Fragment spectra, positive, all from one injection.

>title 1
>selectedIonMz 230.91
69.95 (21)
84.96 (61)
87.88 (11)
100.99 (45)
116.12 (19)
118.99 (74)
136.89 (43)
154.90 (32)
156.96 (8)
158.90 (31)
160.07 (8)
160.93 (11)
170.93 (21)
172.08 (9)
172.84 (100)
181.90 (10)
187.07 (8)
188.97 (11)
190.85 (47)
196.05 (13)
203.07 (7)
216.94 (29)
Reads as inorganic or metal-containing ion. RT = 5.4 min

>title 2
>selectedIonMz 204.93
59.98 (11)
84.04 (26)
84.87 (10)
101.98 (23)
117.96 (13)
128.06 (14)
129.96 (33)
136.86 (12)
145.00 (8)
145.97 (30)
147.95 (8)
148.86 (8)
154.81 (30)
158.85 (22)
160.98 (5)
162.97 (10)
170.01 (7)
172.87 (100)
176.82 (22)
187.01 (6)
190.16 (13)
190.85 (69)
Reads as inorganic or metal-containing ion. RT = 5.4 min

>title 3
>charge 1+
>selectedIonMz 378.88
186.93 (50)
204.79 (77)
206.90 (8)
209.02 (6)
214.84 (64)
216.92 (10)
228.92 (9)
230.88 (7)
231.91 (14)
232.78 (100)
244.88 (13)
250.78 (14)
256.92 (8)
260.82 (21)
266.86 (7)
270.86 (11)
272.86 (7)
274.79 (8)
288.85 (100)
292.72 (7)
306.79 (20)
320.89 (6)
Reads as inorganic or metal-containing ion. RT = 5.6 min

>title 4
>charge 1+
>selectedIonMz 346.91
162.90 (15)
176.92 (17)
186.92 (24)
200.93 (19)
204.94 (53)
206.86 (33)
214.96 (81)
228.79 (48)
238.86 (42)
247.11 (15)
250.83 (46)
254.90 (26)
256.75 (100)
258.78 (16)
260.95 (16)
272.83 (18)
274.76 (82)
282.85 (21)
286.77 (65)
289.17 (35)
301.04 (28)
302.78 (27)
Reads as inorganic or metal-containing ion. RT = 5.4 min

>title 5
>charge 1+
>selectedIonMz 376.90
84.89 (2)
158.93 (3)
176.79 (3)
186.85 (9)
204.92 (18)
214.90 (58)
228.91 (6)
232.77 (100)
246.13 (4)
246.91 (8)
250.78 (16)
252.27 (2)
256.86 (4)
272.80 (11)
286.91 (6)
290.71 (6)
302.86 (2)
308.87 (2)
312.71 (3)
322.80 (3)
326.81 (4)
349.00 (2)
Reads as inorganic or metal-containing ion. RT = 5.3 min

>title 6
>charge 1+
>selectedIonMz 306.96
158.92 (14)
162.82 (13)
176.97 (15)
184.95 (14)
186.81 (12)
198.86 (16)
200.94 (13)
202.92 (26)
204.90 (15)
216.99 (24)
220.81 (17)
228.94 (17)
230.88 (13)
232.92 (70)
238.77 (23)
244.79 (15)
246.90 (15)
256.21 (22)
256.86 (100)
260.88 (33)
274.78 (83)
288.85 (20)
Reads as inorganic or metal-containing ion. RT = 5.4 min

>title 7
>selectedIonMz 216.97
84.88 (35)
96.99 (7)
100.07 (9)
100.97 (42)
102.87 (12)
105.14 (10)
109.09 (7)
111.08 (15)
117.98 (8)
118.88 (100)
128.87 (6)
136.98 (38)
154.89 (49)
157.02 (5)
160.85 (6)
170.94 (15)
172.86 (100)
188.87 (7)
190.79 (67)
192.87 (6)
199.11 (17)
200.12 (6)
Reads as inorganic or metal-containing ion. RT = 5.3 min

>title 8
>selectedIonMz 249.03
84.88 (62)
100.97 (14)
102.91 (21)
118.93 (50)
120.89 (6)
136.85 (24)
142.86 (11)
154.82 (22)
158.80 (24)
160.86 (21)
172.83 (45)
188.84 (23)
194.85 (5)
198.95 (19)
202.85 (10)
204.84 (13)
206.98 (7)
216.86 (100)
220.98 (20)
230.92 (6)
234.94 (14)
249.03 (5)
Reads as inorganic or metal-containing ion. RT = 5.1 min

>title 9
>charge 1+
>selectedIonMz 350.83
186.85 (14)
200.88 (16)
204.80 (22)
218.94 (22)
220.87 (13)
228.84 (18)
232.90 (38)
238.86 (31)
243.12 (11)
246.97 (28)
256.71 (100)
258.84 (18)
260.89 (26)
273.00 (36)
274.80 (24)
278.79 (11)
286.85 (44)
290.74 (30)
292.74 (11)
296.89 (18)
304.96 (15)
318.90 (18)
Reads as inorganic or metal-containing ion. RT = 5.1 min

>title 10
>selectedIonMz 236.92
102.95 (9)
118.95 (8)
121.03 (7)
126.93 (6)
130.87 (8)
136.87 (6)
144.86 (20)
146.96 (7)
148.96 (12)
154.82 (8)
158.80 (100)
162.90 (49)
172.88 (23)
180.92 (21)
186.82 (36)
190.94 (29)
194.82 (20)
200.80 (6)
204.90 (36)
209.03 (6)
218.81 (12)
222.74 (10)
Reads as inorganic or metal-containing ion. RT = 5.5 min

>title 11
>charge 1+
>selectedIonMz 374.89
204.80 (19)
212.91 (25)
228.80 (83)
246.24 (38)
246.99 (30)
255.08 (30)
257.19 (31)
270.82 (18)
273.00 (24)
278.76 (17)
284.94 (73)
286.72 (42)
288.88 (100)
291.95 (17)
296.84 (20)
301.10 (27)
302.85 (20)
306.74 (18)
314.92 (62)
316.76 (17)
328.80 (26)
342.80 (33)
Reads as inorganic or metal-containing ion. RT = 5.3 min

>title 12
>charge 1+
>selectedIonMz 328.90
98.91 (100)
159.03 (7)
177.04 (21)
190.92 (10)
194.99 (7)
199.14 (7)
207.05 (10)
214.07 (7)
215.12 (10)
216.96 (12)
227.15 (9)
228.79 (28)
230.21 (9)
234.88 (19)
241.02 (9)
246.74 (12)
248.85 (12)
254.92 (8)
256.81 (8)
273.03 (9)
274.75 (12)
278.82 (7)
Reads as inorganic or metal-containing ion. RT = 5.2 min

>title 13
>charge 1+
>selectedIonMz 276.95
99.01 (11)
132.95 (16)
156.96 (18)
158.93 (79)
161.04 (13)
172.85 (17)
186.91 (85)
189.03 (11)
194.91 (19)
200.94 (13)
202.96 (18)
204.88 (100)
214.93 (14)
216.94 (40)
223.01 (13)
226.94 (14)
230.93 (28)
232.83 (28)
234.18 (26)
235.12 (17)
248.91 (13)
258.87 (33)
Reads as inorganic or metal-containing ion. RT = 5.5 min

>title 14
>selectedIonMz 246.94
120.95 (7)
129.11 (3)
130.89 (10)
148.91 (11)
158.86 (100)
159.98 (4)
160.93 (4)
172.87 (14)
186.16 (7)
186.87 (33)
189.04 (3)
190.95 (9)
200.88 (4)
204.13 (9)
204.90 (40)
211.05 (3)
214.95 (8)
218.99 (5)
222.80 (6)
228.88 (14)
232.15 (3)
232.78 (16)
Reads as inorganic or metal-containing ion. RT = 5.2 min

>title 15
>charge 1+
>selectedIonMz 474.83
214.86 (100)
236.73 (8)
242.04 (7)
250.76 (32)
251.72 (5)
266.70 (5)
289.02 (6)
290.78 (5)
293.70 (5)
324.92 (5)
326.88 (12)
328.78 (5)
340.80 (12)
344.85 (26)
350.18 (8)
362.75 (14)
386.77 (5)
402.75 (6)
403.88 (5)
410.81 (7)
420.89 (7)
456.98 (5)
Reads as inorganic or metal-containing ion. RT = 5.5 min

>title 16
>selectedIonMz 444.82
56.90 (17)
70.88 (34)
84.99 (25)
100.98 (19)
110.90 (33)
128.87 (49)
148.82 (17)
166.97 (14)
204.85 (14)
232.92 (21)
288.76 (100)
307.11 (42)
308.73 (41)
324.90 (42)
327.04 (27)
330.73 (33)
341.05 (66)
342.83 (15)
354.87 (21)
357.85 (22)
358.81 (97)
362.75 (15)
Reads as inorganic or metal-containing ion. RT = 5.3 min

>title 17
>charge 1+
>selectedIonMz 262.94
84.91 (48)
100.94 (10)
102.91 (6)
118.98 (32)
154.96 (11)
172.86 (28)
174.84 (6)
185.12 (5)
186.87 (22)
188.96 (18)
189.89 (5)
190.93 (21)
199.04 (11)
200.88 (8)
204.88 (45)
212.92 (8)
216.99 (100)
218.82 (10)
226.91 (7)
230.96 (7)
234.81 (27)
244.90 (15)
Reads as inorganic or metal-containing ion. RT = 5.1 min

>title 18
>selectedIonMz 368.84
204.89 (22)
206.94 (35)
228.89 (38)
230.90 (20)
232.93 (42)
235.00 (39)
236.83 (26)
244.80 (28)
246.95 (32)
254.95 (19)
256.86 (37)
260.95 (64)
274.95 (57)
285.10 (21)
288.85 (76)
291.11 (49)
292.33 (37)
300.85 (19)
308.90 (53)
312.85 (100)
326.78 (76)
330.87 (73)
Reads as inorganic or metal-containing ion. RT = 5.1 min

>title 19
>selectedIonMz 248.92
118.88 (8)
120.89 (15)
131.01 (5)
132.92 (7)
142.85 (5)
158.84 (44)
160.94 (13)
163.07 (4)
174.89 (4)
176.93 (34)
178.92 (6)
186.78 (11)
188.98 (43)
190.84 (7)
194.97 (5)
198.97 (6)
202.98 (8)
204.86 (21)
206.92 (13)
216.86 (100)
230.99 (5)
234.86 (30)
Reads as inorganic or metal-containing ion. RT = 5.6 min

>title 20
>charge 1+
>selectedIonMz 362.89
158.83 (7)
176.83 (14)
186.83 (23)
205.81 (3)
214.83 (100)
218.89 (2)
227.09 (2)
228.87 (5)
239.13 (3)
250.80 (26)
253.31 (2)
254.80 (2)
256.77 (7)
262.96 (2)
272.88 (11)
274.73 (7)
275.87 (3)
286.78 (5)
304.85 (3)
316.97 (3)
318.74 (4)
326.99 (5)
Reads as inorganic or metal-containing ion. RT = 5.3 min

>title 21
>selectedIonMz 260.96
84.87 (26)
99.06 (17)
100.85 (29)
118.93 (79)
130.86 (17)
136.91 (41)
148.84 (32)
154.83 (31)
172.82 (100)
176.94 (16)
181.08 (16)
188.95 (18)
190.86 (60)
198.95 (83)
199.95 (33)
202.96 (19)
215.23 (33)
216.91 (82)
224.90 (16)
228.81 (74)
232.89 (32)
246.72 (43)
Reads as inorganic or metal-containing ion. RT = 5.4 min

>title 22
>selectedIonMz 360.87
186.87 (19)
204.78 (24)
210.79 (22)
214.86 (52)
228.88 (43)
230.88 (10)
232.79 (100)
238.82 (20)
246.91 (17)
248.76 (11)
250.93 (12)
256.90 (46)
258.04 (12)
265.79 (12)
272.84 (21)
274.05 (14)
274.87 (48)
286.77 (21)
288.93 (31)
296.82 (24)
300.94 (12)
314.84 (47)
Reads as inorganic or metal-containing ion. RT = 5.2 min

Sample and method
Source given for the study: grassland soil
MS platform: Orbitrap Fusion
Preparation in this study: Soil extracted with water; analysed by LC-MS on an Orbitrap Fusion.
Study design: Water extract of grassland soil from a prairie biological station was analysed by LC-MS as a tutorial dataset.
Extract: water
Method: Orbitrap Fusion
Material: soil
Setting: prairie grassland
Study: Konza Prairie soil LCMS analysis
Tags: soil, metals, grassland
